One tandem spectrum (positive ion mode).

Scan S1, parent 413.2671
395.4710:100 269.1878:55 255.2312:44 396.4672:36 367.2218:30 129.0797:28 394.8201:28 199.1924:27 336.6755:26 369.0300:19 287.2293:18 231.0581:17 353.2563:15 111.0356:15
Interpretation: Best ion formula, uncertain: C26H37O4+. Some main peaks are unassigned, so the spectrum may be mixed. tR 1.3 min.

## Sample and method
Organism: Homo sapiens
Instrument: LTQ Orbitrap Velos
Time: 0 hours
Material: Calu-3 2B4 cells
Method: lipidomics, positive mode
Treatment: MERS-CoV delta4b mutant infection
Data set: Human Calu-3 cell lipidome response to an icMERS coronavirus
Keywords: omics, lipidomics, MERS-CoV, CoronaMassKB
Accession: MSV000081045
